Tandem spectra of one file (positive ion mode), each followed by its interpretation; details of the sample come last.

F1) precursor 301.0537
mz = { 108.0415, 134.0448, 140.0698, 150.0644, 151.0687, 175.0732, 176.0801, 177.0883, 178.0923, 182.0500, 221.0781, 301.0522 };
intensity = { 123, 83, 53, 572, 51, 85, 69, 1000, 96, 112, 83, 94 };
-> Tentative formulas, best first: C12H14ClN2O5+ (98% of fragment height). Retention time: 3.6 min.

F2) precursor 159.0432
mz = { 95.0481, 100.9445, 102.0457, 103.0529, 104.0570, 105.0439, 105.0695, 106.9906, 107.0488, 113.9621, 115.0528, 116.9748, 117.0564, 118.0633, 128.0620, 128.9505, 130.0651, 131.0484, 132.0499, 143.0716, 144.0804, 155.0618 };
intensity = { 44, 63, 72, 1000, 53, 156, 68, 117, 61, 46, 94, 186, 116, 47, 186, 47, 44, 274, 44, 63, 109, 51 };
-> Ion C10H7O2+, likely [M+H]+ of C10H6O2; structure open. Retention time: 3.7 min.
Peaks:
- 103.0529 C8H7+
- 115.0528 C9H7+
- 131.0484 C9H7O+
Possible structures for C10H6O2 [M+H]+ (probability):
- 1,2-Naphthoquinone, O=C1C=Cc2ccccc2C1=O, p=25%
- 1,4-Naphthoquinone, O=C1C=CC(=O)c2ccccc21, p=10%
- 1-oxoindene-2-carbaldehyde, O=CC1=Cc2ccccc2C1=O, p=6%
- none of these, p=59%

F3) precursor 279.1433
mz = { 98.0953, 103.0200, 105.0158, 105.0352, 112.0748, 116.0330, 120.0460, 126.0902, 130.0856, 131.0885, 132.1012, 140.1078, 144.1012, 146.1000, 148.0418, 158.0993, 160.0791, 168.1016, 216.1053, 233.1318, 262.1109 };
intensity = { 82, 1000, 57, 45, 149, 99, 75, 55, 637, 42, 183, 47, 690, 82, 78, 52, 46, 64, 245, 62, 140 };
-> Small ions: 116.0330 C4H6NO3+, 105.0158 C3H5O4+, 98.0953 C6H12N+. Retention time: 3.8 min.

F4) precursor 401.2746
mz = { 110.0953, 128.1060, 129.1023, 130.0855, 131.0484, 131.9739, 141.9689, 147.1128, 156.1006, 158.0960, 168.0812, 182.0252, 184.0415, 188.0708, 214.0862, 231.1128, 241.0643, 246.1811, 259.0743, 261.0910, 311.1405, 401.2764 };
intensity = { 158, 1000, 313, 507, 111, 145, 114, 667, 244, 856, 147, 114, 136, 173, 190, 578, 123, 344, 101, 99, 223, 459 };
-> Ion C19H37N4O5+, likely [M+H]+ of C19H36N4O5; structure open. This scan alone may not settle the call. Retention time: 3.8 min.
Peaks:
- 110.0953 C7H12N+
- 128.1060 C7H14NO+
- 130.0855 C6H12NO2+
- 131.0484 C9H7O+
- 147.1128 C6H15N2O2+
- 156.1006 C8H14NO2+
- 158.0960 C11H12N+
- 168.0812 C12H10N+
- 188.0708 C11H10NO2+
- 214.0862 C13H12NO2+
- 401.2764 C19H37N4O5+ (precursor)

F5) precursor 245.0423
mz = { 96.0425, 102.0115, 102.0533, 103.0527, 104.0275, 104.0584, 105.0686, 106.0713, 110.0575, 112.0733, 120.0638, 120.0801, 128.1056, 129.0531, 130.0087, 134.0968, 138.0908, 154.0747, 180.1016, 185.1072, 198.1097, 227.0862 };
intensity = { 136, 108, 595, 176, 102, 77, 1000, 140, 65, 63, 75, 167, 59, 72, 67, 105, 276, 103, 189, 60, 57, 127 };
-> Small ions: 120.0638 C4H10NO3+, 102.0533 C4H8NO2+. Tentative formulas, best first: C8H10ClN4O3+ (71% of fragment height). Retention time: 3.9 min.

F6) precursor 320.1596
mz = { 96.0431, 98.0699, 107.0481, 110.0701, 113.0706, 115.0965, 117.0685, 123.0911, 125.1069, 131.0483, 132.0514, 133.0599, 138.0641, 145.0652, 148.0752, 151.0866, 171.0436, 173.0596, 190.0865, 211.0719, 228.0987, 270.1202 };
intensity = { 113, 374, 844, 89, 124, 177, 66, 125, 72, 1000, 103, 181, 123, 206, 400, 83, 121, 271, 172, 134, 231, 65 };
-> Tentative composition C16H22N3O4+. Retention time: 3.9 min.
Peaks:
- 96.0431 C5H6NO+
- 98.0699 C4H8N3+
- 107.0481 C7H7O+
- 110.0701 C5H8N3+
- 113.0706 C5H9N2O+
- 117.0685 C9H9+
- 123.0911 C7H11N2+
- 125.1069 C7H13N2+
- 131.0483 C9H7O+
- 133.0599 C4H9N2O3+
- 138.0641 C6H8N3O+
- 145.0652 C10H9O+
- 148.0752 C9H10NO+
- 151.0866 C8H11N2O+
- 171.0436 C11H7O2+
- 173.0596 C11H9O2+
- 190.0865 C11H12NO2+
- 270.1202 C15H16N3O2+

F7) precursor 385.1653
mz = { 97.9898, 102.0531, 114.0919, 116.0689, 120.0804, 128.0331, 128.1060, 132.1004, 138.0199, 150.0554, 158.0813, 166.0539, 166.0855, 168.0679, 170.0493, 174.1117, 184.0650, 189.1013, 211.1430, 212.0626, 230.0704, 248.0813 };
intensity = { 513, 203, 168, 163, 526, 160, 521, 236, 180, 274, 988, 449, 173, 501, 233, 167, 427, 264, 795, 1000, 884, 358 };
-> Small ions: 116.0689 C5H10NO2+, 102.0531 C4H8NO2+. Retention time: 3.9 min.

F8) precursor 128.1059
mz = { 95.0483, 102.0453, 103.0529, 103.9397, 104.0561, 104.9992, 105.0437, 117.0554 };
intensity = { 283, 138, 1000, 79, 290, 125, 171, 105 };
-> Tentative composition C7H14NO+. Much of the strong signal is not assigned to this ion. Retention time: 4.0 min.

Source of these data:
Species: Photorhabdus or Xenorhabdus
Mass spectrometer: impact
Preparation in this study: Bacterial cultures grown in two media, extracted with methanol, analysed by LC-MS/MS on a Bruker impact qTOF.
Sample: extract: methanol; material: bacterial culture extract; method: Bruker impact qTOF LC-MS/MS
Data set: PhotoXeno Thai screen
Tags: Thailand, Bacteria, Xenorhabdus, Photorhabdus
